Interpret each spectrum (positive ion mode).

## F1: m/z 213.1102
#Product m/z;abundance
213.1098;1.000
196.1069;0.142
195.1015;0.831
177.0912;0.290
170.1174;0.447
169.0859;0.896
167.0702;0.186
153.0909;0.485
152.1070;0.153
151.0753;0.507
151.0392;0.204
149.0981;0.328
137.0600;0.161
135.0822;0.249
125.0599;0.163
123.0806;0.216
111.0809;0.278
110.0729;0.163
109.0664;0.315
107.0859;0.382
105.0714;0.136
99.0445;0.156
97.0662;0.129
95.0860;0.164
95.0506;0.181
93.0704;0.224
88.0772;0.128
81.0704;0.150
No confident match or formula. It comes off at 1.2 min.

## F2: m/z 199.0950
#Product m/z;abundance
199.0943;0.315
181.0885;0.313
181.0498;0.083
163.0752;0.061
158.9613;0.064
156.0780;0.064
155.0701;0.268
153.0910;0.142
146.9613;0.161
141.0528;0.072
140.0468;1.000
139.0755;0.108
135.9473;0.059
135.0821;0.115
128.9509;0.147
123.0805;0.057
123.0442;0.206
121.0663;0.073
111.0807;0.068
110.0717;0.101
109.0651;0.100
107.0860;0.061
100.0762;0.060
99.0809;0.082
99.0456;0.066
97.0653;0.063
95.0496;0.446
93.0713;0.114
Best ion formula, uncertain: C8H16NaO4+. Another ion of the same compound would help confirm this. It comes off at 1.1 min.

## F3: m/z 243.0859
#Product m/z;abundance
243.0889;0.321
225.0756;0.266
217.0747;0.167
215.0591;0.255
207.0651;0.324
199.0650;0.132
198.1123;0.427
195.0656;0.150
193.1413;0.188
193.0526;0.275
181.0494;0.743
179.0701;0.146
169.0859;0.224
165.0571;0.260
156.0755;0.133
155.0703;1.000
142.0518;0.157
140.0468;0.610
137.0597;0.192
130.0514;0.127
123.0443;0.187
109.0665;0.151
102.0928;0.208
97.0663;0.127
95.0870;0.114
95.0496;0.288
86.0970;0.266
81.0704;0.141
Neutral losses: H2O to 225.0756, 2 H2O to 207.0651, CH2O2 + H2O to 179.0701, C2H2O3 to 169.0859. Low-mass fragments fit 155.0703 C8H11O3+, 123.0443 C7H7O2+, 95.0496 C6H7O+, 81.0704 C6H9+. It comes off at 1.2 min.

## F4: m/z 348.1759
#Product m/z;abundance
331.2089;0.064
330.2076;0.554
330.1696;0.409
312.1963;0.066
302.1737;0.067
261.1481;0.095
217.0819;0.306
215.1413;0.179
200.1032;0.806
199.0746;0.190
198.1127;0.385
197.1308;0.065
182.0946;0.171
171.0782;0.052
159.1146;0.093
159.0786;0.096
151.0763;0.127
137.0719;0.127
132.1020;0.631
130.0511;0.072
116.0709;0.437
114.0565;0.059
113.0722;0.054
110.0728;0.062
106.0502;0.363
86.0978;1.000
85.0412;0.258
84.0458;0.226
The ion is C14H26N3O7+. Estimated probability 0.99. It comes off at 1.3 min.
Possible structures for C14H25N3O7 [M+H]+ (probability): CC(C)CC(NC(=O)CCC(N)C(=O)O)C(=O)NC(CO)C(=O)O (15%); Ile-Glu-Ser, CCC(C)C(N)C(=O)NC(CCC(=O)O)C(=O)NC(CO)C(=O)O (9%); Asp-Thr-Leu, CC(C)CC(NC(=O)C(NC(=O)C(N)CC(=O)O)C(C)O)C(=O)O (6%); Ser-Glu-Ile, CCC(C)C(NC(=O)C(CCC(=O)O)NC(=O)C(N)CO)C(=O)O (6%); Thr-Asp-Ile, CCC(C)C(NC(=O)C(CC(=O)O)NC(=O)C(N)C(C)O)C(=O)O (5%); not listed (59%)

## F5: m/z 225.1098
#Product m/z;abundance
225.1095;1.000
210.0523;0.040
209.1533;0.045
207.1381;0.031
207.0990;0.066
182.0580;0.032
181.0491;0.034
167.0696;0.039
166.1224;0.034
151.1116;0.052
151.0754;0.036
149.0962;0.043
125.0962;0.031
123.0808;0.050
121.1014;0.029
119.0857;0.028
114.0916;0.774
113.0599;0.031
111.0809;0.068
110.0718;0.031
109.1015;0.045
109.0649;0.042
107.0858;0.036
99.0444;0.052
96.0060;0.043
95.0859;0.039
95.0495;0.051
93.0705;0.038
Peaks explained: 207.0990 C10H16NaO3+, 151.1116 C10H15O+, 111.0809 C7H11O+. Best ion formula, uncertain: C10H18NaO4+. It comes off at 1.2 min.

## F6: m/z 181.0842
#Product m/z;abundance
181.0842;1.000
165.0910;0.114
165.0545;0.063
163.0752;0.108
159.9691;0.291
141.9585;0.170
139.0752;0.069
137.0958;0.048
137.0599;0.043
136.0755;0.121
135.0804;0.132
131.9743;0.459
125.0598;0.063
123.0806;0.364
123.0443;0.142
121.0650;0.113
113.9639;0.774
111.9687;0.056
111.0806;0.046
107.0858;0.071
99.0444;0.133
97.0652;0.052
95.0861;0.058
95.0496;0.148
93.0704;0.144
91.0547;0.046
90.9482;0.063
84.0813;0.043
Best ion formula, uncertain: C8H14NaO3+. Another ion of the same compound would help confirm this. It comes off at 1.2 min.

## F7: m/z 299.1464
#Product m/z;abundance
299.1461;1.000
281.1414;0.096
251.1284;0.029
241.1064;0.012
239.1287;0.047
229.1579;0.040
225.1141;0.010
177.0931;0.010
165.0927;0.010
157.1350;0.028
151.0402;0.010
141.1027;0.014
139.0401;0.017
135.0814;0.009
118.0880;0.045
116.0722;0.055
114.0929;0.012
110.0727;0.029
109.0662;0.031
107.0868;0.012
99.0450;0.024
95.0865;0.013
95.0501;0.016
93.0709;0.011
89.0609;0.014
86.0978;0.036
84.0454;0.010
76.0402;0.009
Low-mass fragments fit 141.1027 C7H13N2O+. It comes off at 1.3 min.

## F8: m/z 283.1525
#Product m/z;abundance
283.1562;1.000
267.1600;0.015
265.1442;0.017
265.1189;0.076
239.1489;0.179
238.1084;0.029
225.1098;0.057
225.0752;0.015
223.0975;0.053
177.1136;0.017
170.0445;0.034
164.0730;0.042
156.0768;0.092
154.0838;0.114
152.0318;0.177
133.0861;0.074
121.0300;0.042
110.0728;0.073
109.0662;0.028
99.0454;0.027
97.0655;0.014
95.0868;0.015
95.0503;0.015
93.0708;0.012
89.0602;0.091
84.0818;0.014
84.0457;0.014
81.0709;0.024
Low-mass fragments fit 156.0768 C6H10N3O2+, 133.0861 C6H13O3+, 97.0655 C6H9O+, 89.0602 C4H9O2+. Often a marker: 133.0861 (polyethylene glycol unit), 89.0602 (polyethylene glycol unit); isomers are possible. It comes off at 1.2 min.

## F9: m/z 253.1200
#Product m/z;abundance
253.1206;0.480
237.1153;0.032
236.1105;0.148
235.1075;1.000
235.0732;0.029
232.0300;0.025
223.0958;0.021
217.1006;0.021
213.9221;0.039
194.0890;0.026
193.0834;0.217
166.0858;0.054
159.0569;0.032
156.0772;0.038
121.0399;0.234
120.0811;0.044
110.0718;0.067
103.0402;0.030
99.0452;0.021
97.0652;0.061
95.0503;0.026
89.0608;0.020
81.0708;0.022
Best ion formula, uncertain: C15H18NaO2+. Another ion of the same compound would help confirm this. It comes off at 1.2 min.

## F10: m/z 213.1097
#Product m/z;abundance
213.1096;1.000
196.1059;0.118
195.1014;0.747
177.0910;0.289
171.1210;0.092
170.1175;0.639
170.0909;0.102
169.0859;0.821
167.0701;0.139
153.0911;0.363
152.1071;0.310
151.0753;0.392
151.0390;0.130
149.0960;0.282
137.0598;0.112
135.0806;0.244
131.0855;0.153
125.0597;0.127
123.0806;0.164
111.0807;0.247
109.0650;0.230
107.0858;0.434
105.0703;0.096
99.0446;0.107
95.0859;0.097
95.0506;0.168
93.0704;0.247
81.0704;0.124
Best ion formula, uncertain: C9H18NaO4+. This spectrum alone may not be enough to confirm it. It comes off at 1.3 min.

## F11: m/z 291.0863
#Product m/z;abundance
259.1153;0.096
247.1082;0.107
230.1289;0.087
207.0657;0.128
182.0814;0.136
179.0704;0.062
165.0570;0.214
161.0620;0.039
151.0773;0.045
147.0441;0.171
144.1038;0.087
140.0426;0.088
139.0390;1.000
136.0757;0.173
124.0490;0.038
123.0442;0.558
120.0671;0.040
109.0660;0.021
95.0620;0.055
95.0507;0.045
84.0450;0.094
Fragments: 139.0390 C7H7O3+, 123.0442 C7H7O2+. Tentatively epicatechin, Oc1cc(O)c2c(c1)OC(c1ccc(O)c(O)c1)C(O)C2 (C15H14O6, [M+H]+). Estimated probability 0.61. It comes off at 1.2 min.
Possible structures for C15H14O6 [M+H]+ (probability): epicatechin, Oc1cc(O)c2c(c1)OC(c1ccc(O)c(O)c1)C(O)C2 (61%); Oc1cc(O)c(CC2OC2c2ccc(O)c(O)c2)c(O)c1 (3%); 2-(2,3-dihydroxyphenyl)-3,4-dihydro-2H-chromene-3,5,7-triol, Oc1cc(O)c2c(c1)OC(c1cccc(O)c1O)C(O)C2 (3%); not listed (33%)

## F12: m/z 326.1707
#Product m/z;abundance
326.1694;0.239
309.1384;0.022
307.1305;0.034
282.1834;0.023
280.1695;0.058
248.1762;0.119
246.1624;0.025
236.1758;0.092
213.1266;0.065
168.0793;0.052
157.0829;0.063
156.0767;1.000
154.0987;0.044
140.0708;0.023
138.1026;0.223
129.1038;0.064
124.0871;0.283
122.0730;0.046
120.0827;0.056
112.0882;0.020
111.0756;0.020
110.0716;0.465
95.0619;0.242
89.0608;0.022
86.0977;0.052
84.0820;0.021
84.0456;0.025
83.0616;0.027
C15H24N3O5+; most likely C15H23N3O5 as [M+H]+. No structure assigned. Likely class: Carboxylic acids and derivatives. Estimated probability 0.86. It comes off at 1.3 min.
Possible structures for C15H23N3O5 [M+H]+ (probability): O=C(O)CCCCCCCC(=O)NC(Cc1cnc[nH]1)C(=O)O (in silico) (13%); not listed (87%)

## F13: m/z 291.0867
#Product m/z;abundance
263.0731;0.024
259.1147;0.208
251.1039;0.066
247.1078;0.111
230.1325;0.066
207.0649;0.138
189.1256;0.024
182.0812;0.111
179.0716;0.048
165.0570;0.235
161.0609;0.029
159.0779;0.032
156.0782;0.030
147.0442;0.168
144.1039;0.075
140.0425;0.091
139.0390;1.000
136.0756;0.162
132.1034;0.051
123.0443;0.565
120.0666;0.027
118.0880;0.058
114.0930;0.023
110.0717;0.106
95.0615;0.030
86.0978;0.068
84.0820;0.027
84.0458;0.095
Likely epicatechin, Oc1cc(O)c2c(c1)OC(c1ccc(O)c(O)c1)C(O)C2 (C15H14O6, [M+H]+). Likely class: Flavonoids. Estimated probability 0.78. It comes off at 1.1 min.
Possible structures for C15H14O6 [M+H]+ (probability): epicatechin, Oc1cc(O)c2c(c1)OC(c1ccc(O)c(O)c1)C(O)C2 (78%); Oc1cc(O)c(CC2OC2c2ccc(O)c(O)c2)c(O)c1 (3%); not listed (19%)

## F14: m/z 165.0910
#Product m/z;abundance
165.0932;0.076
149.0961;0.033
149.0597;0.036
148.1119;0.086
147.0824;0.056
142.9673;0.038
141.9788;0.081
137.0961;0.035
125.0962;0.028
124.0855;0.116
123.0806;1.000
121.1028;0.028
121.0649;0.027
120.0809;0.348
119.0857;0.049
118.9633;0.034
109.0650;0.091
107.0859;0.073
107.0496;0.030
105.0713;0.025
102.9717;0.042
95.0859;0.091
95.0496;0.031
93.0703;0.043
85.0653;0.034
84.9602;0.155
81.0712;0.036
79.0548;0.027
Neutral losses: C2H2O to 123.0806. Low-mass fragments fit 123.0806 C8H11O+, 120.0809 C8H10N+, 109.0650 C7H9O+, 107.0859 C8H11+, 95.0859 C7H11+. Often a marker: 120.0809 (phenylalanine immonium); isomers are possible. It comes off at 1.3 min.

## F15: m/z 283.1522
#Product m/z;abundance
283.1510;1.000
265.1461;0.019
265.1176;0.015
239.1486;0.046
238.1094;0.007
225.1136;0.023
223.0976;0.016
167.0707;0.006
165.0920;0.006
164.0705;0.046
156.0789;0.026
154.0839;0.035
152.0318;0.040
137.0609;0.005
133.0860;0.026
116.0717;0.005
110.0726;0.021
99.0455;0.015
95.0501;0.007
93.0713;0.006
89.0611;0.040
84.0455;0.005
Best ion formula, uncertain: C13H24NaO5+. This scan alone may not settle the call. It comes off at 1.3 min.

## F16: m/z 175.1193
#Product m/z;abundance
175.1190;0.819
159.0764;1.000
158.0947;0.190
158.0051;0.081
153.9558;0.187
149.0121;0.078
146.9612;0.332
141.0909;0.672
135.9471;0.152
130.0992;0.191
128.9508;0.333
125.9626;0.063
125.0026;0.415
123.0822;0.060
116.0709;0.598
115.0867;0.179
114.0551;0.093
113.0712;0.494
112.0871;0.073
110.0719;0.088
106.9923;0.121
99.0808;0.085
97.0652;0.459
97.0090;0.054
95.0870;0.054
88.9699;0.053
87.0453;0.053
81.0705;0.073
C6H15N4O2+; most likely C6H14N4O2 as [M+H]+. No structure assigned. It comes off at 1.2 min.

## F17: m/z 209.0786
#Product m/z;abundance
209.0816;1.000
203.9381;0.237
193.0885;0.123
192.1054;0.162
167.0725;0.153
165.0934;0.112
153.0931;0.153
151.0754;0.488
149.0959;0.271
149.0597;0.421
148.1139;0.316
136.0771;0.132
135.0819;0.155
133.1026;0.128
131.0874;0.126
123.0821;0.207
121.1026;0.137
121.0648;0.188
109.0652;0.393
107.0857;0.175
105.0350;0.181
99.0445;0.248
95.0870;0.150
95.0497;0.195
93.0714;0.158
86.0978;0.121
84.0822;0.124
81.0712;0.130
Low-mass fragments fit 109.0652 C7H9O+, 107.0857 C8H11+, 99.0445 C5H7O2+, 95.0497 C6H7O+. It comes off at 1.2 min.

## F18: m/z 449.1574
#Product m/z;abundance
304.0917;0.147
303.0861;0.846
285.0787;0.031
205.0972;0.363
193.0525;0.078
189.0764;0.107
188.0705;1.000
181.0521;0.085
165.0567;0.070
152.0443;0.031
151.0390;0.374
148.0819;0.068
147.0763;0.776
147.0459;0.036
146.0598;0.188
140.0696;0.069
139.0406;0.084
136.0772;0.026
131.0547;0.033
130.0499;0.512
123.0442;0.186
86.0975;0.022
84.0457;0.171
C21H25N2O9+; most likely C21H24N2O9 as [M+H]+. No structure assigned. Estimated probability 0.84. It comes off at 1.1 min.
Possible structures for C21H24N2O9 [M+H]+ (probability): NC(=O)CCC(NCc1c(O)cc(O)c2c1OC(c1ccc(O)c(O)c1)C(O)C2)C(=O)O (in silico) (15%); not listed (85%)

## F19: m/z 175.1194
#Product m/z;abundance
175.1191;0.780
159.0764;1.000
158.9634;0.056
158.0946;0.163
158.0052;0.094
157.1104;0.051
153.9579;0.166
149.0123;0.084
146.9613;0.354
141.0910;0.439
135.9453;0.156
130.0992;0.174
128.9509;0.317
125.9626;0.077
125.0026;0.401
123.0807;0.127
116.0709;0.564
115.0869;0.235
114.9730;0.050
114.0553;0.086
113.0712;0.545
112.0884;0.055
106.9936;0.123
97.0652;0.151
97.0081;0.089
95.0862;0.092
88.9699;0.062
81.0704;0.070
Best ion formula, uncertain: C6H15N4O2+. This scan alone may not settle the call. It comes off at 1.3 min.

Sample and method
Listed for the study as a whole: Homo sapiens, environmental samples
MS platform: Orbitrap (Q-Exactive)
Study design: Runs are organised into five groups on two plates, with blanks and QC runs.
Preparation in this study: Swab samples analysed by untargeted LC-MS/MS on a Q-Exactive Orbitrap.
Sample: material: swab
Accession: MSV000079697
